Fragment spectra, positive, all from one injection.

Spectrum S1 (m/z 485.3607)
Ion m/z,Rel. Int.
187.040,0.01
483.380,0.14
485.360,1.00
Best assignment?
The ion is C29H50NaO4+. Another ion of the same compound would help confirm this. Retention 496 s.

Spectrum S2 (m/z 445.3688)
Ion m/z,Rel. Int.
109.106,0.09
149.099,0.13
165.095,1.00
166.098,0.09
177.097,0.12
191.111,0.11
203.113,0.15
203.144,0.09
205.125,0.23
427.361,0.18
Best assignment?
Best ion formula, uncertain: C29H49O3+. This scan alone may not settle the call. Much of the strong signal is not assigned to this ion. Retention 497 s.

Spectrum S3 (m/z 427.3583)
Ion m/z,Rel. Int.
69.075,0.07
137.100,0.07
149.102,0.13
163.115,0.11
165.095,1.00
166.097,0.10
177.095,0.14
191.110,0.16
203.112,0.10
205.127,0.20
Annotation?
The ion is C29H47O2+. This scan alone may not settle the call. Much of the strong signal is not assigned to this ion. Retention 497 s.

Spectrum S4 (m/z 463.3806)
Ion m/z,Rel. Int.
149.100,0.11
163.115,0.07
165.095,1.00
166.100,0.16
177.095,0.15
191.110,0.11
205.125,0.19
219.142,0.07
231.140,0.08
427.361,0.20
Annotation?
Best ion formula, uncertain: C29H51O4+. Another ion of the same compound would help confirm this. Much of the strong signal is not assigned to this ion. Retention 498 s.

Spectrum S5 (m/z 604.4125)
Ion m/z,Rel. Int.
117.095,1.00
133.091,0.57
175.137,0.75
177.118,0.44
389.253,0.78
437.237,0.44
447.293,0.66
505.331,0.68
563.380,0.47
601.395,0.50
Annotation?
Best ion formula, uncertain: C28H62NO10S+. This spectrum alone may not be enough to confirm it. Retention 517 s.

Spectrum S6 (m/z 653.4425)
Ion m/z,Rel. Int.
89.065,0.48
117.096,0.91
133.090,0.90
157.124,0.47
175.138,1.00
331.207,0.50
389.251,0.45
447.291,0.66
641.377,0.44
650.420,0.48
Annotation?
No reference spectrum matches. No confident formula. Retention 524 s.

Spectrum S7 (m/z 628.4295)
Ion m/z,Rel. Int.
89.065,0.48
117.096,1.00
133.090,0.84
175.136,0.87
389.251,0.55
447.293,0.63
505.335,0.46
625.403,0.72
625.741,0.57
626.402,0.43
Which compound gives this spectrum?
Likely siloxane background ion. This scan alone may not settle the call. Retention 538 s.

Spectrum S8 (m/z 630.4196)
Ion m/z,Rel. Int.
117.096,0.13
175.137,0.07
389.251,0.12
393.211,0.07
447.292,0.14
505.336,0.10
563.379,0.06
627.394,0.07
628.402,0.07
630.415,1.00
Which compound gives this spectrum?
Likely siloxane background ion. This scan alone may not settle the call. Retention 539 s.

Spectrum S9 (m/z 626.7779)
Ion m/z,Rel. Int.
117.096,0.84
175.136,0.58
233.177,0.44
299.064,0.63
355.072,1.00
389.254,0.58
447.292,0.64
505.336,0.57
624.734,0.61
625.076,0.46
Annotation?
Likely siloxane background ion. This scan alone may not settle the call. Retention 540 s.

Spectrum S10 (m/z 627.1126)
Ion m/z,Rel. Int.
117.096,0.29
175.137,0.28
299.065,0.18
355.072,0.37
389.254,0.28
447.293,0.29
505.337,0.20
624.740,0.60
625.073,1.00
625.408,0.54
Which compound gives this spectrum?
Likely siloxane background ion. Retention 542 s.

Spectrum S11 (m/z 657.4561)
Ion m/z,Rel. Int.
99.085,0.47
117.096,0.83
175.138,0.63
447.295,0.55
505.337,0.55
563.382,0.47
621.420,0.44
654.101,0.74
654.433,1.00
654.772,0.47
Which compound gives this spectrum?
Best ion formula, uncertain: C34H66NaO10+. This spectrum alone may not be enough to confirm it. Much of the strong signal is not assigned to this ion. Retention 573 s.

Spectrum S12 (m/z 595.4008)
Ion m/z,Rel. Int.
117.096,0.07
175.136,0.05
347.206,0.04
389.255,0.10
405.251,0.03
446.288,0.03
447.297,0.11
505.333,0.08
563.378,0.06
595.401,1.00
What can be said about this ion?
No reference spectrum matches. No confident formula. Losses from the precursor: CH4O to 563.378. Retention 574 s.

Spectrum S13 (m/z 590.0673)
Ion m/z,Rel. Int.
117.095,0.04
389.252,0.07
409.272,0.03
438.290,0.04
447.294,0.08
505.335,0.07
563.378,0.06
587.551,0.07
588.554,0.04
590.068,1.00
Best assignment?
Likely inorganic or metal-containing ion. This scan alone may not settle the call. Retention 604 s.

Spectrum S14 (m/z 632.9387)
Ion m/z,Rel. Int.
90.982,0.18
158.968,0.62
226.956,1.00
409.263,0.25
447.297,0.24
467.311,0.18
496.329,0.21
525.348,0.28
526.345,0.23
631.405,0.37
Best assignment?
Likely inorganic or metal-containing ion. This scan alone may not settle the call. Retention 715 s.

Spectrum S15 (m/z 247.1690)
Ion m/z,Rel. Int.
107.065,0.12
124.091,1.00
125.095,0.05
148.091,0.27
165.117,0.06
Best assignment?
Best ion formula, uncertain: C12H19N6+. This scan alone may not settle the call. Much of the strong signal is not assigned to this ion. Retention 735 s.

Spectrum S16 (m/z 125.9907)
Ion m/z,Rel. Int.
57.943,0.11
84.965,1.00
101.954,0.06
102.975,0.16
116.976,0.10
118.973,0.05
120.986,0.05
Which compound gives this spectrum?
Likely inorganic or metal-containing ion. Retention 745 s.

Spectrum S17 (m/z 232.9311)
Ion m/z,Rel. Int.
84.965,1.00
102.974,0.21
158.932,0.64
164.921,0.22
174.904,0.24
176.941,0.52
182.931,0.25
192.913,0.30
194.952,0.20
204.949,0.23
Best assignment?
Likely inorganic or metal-containing ion. Retention 750 s.

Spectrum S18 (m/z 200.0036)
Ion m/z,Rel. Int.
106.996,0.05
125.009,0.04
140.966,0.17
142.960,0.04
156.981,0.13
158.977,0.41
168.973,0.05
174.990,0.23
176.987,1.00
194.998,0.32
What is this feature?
Likely inorganic or metal-containing ion. Retention 752 s.

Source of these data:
Species: Mus musculus
Acquired on: impact
Health: healthy
Treatment: uninfected control
Method: LC-MS C18 positive ESI, maXis Impact
Extract: 50% methanol
Material: feces
Time: day 0 post-infection
Latitude and longitude as deposited: 32.84 N, 117.26 W
Infection phase: pre
